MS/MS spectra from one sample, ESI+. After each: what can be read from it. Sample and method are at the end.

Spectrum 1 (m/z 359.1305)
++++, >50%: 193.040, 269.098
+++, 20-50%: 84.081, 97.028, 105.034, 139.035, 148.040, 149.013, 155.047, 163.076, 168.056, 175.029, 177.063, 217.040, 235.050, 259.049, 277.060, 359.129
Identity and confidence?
Probably not a sample metabolite as such: calcium adduct ion, CaC16H28O4Cl+. (p = 0.60). Observed at 50 s.

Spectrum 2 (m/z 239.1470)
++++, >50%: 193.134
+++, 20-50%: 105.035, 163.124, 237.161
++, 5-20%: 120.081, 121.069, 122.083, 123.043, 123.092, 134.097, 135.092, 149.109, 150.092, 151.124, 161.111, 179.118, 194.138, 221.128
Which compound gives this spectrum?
Formula: undetermined. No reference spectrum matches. Observed at 51 s.

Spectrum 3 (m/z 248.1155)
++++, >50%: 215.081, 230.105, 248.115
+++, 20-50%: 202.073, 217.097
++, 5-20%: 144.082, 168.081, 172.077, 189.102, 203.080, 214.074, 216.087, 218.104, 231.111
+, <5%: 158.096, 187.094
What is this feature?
Best ion formula, uncertain: C11H14N5O2+. This scan alone may not settle the call. (p = 0.72). Observed at 55 s.
Peaks:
  202.073: C9H8N5O+ loss of C2H6O
  214.074: C10H8N5O+ loss of CH6O
  216.087: C10H10N5O+ loss of CH4O
  218.104: C10H12N5O+ loss of CH2O
  230.105: C11H12N5O+ loss of H2O
  248.115: C11H14N5O2+ (precursor)
Possible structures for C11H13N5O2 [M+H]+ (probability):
  CC(CO)c1cn2c3nc[nH]c3c(=O)n(C)c2n1 (in silico), p=11%
  not listed, p=89%

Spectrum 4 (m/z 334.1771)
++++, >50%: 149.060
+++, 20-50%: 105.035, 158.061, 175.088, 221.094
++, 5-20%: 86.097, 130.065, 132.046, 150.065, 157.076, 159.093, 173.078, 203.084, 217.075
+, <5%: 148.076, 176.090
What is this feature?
By mass alone: 86.097 C5H12N+. Ranked ion formulas (unconfirmed): C17H24N3O4+, score 0.39. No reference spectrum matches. Observed at 59 s.

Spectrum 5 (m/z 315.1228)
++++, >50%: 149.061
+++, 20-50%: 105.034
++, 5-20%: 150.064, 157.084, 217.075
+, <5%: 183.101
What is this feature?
[M+H]+ of C18H18O5; best candidate, uncertain: Diethylene glycol dibenzoate, O=C(OCCOCCOC(=O)c1ccccc1)c1ccccc1. This scan alone may not settle the call. (p = 0.66). Observed at 60 s.
Peaks:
  105.034: C7H5O+
  149.061: C9H9O2+
  157.084: C8H13O3+
  183.101: C10H15O3+
Possible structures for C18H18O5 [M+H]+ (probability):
  Diethylene glycol dibenzoate, O=C(OCCOCCOC(=O)c1ccccc1)c1ccccc1, p=66%
  not listed, p=34%

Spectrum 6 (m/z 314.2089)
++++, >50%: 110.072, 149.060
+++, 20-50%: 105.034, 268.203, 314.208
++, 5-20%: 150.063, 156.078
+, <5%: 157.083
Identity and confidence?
Best ion formula, uncertain: C15H28N3O4+. (p = 0.50). Observed at 70 s.
Peaks:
  105.034: C7H5O+
  110.072: C5H8N3+
  149.060: C9H9O2+
  268.203: C14H26N3O2+ loss of CH2O2
  314.208: C15H28N3O4+ (precursor)

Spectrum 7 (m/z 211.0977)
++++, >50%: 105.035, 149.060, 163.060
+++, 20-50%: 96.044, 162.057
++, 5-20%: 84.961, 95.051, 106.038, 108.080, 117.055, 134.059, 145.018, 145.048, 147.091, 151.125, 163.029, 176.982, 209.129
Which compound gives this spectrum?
Best ion formula, uncertain: C11H15O4+. Some main peaks are unassigned, so the spectrum may be mixed. Observed at 79 s.

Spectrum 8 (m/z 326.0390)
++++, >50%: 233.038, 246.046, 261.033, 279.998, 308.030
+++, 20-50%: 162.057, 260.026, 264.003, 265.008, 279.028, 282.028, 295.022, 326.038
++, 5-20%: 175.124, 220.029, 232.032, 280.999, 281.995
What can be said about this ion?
Likely Urothion, CSc1c(C(O)CO)sc2nc3nc(N)[nH]c(=O)c3nc12 (C11H11N5O3S2, [M+H]+). (p = 0.79). Observed at 80 s.
Peaks:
  220.029: C8H6N5OS+
  264.003: C9H6N5OS2+ (piece *c1sc2nc3nc(N)[nH]c(=O)c3nc2c1SC)
  279.998: C9H6N5O2S2+ loss of C2H6O
  308.030: C11H10N5O2S2+ loss of H2O
  326.038: C11H12N5O3S2+ (precursor)
Possible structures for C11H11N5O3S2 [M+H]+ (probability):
  Urothion, CSc1c(C(O)CO)sc2nc3nc(N)[nH]c(=O)c3nc12, p=79%
  not listed, p=21%

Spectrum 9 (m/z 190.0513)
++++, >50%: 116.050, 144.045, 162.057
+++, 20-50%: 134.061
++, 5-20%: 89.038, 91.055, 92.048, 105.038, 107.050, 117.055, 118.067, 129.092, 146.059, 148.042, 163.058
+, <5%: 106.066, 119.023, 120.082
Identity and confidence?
Reads as metal adduct ion. (p = 0.68). Observed at 84 s.

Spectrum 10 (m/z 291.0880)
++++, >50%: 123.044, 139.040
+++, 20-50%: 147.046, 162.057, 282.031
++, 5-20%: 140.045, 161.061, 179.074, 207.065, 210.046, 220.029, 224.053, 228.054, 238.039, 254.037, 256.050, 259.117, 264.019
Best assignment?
[M+H]+ of C15H14O6; best candidate, uncertain: epicatechin, Oc1cc(O)c2c(c1)OC(c1ccc(O)c(O)c1)C(O)C2. Likely class: Flavonoids. (p = 0.58). Observed at 86 s.
Peaks:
  123.044: C7H7O2+
  139.040: C7H7O3+
  147.046: C9H7O2+
  161.061: C10H9O2+
  207.065: C11H11O4+ loss of C4H4O2
Possible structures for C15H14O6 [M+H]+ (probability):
  epicatechin, Oc1cc(O)c2c(c1)OC(c1ccc(O)c(O)c1)C(O)C2, p=58%
  3`,4,4`,5,7-Pentahydroxyflavan, Oc1cc(O)c2c(c1)OC(c1ccc(O)c(O)c1)CC2O, p=4%
  not listed, p=38%

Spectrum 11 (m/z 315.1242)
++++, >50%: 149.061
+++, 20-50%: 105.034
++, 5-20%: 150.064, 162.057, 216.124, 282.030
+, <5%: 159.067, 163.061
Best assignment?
[M+H]+ of C18H18O5; probably Diethylene glycol dibenzoate, O=C(OCCOCCOC(=O)c1ccccc1)c1ccccc1 or a near isomer. (p = 0.84). Observed at 93 s.
Peaks:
  105.034: C7H5O+
  149.061: C9H9O2+
  159.067: C7H11O4+
Possible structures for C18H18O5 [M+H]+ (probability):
  Diethylene glycol dibenzoate, O=C(OCCOCCOC(=O)c1ccccc1)c1ccccc1, p=42%
  not listed, p=58%

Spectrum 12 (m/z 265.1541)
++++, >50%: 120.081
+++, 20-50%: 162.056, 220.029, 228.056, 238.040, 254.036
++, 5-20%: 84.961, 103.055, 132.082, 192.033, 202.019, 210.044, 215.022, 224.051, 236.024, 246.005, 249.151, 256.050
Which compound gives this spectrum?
Best ion formula, uncertain: C14H21N2O3+. Some main peaks are unassigned, so the spectrum may be mixed. Observed at 100 s.

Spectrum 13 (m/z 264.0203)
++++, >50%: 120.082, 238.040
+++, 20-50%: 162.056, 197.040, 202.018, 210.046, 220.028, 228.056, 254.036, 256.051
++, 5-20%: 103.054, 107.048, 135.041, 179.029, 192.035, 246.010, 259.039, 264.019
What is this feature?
Precursor loses H2O to 246.010. Formula: undetermined. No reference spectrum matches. Observed at 102 s.

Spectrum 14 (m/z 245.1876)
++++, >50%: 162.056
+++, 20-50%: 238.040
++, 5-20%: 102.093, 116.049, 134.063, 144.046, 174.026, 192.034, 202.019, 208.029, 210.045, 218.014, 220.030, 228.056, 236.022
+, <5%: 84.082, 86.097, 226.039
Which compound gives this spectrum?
Best ion formula, uncertain: C12H25N2O3+. This scan alone may not settle the call. Some main peaks are unassigned, so the spectrum may be mixed. Observed at 103 s.

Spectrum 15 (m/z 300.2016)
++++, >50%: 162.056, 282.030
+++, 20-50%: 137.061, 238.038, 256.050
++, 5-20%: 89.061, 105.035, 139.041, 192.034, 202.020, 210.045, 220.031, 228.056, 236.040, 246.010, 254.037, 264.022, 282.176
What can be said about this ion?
Best ion formula, uncertain: C12H30NO7+. This scan alone may not settle the call. Observed at 106 s.

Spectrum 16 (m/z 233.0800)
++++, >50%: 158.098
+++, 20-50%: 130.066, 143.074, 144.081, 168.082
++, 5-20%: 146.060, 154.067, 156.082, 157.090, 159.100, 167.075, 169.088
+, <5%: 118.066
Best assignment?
Probably not a sample metabolite as such: calcium adduct ion, CaC7H17N2O4+. (p = 0.52). Observed at 110 s.

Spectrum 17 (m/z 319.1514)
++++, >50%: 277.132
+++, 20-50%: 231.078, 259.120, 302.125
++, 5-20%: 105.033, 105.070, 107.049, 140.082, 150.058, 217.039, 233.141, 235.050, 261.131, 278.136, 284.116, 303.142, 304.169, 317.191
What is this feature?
Best ion formula, uncertain: C14H19N6O3+. This scan alone may not settle the call. (p = 0.73). Observed at 114 s.
Peaks:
  105.033: C7H5O+
  105.070: C8H9+
  107.049: C7H7O+
  140.082: C6H10N3O+
  231.078: C12H11N2O3+ loss of C2H8N4
  233.141: C12H17N4O+ loss of C2H2N2O2
  259.120: C13H15N4O2+ loss of CH4N2O
  277.132: C13H17N4O3+ loss of CH2N2
  284.116: C14H14N5O2+ loss of H2O + NH3
  302.125: C14H16N5O3+ loss of NH3

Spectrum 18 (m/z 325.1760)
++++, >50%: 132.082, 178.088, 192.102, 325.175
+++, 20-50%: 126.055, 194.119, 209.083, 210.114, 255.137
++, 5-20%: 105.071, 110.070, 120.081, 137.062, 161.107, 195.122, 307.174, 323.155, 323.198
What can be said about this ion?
Formula: undetermined. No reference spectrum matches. Observed at 132 s.

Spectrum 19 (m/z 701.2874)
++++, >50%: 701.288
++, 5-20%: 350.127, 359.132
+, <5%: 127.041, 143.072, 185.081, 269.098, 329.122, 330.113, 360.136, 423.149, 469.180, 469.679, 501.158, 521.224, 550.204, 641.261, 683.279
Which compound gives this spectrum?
Precursor loses H2O to 683.279. Ranked ion formulas (unconfirmed): C42H41N2O8+, score 0.22. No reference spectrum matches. Observed at 133 s.

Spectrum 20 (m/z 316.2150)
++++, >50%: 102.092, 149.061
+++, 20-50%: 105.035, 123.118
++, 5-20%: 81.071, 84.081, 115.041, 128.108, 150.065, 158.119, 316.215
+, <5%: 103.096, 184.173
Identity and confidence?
Tentatively the lipid CAR 9:1;O (C16H29NO5, [M+H]+). This scan alone may not settle the call. (p = 0.54). Observed at 140 s.
Peaks:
  81.071: C6H9+
  84.081: C5H10N+
  102.092: C5H12NO+
  105.035: C7H5O+
  115.041: C5H7O3+
  123.118: C9H15+
  128.108: C7H14NO+
  149.061: C9H9O2+
  158.119: C8H16NO2+
  316.215: C16H30NO5+ (precursor)

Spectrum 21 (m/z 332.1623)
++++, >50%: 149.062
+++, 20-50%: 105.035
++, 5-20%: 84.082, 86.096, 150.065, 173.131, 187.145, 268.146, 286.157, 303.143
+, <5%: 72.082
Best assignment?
Best ion formula, uncertain: C16H27ClNO4+. This spectrum alone may not be enough to confirm it. (p = 0.63). Observed at 144 s.
Peaks:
  105.035: C7H5O+
  149.062: C9H9O2+
  173.131: C13H17+
  268.146: C15H23ClNO+ loss of CH2O2 + H2O
  286.157: C15H25ClNO2+ loss of CH2O2
Possible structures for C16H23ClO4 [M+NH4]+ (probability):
  O=C(OCCOCCOCCCCCCl)c1ccccc1 (in silico), p=12%
  not listed, p=88%

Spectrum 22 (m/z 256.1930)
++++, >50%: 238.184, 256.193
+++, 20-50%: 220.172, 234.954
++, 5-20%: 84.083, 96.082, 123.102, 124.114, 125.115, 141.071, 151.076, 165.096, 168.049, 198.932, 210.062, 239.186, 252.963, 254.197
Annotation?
Composition C14H26NO3+; not identified further. This scan alone may not settle the call. Observed at 144 s.

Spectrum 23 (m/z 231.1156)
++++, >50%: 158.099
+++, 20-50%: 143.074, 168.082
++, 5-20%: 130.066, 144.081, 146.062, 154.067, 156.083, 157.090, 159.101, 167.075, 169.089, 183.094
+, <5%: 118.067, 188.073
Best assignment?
Composition C13H15N2O2+; not identified further. Likely class: Harmala alkaloids. (p = 0.95). Observed at 145 s.
Peaks:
  118.067: C8H8N+
  130.066: C9H8N+
  144.081: C10H10N+ loss of C3H5NO2
  154.067: C11H8N+ loss of C2H7NO2
  156.083: C11H10N+ loss of C2H5NO2
  168.082: C12H10N+ loss of CH5NO2
  183.094: C12H11N2+ loss of CH4O2
  188.073: C11H10NO2+ loss of C2H5N

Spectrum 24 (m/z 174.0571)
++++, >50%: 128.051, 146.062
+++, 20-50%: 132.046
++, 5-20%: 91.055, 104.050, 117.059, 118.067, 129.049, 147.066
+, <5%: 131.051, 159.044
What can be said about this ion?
Best ion formula, uncertain: C7H12NO2S+. (p = 0.51). Observed at 149 s.
Peaks:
  91.055: C7H7+ loss of H5NO2S
  104.050: C7H6N+ loss of H6O2S
  118.067: C5H12NS+ loss of C2O2
  128.051: C6H10NS+ loss of CH2O2
  146.062: C6H12NOS+ loss of CO
Possible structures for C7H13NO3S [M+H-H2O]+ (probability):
  N-acetyl-dl-methionine, CSCCC(NC(C)=O)C(=O)O, p=21%
  not listed, p=79%

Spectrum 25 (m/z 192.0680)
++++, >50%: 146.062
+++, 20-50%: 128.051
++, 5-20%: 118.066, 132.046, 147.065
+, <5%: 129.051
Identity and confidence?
Likely (2-oxo-2,3-dihydro-1H-indol-3-yl)acetic acid, O=C(O)CC1C(O)=Nc2ccccc21 (C10H9NO3, [M+H]+). Likely class: Indoles and derivatives. This scan alone may not settle the call. (p = 0.76). Observed at 150 s.
Peaks:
  118.066: C8H8N+ loss of C2H2O3
  128.051: C9H6N+ loss of CH2O2 + H2O
  132.046: C8H6NO+ (piece *C1C(O)=Nc2ccccc21)
  146.062: C9H8NO+ loss of CH2O2
Possible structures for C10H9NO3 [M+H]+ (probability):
  (2-oxo-2,3-dihydro-1H-indol-3-yl)acetic acid, O=C(O)CC1C(O)=Nc2ccccc21, p=76%
  not listed, p=24%

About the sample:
Organism or sample type: Homo sapiens
Instrument: impact
Material: Urine
Method: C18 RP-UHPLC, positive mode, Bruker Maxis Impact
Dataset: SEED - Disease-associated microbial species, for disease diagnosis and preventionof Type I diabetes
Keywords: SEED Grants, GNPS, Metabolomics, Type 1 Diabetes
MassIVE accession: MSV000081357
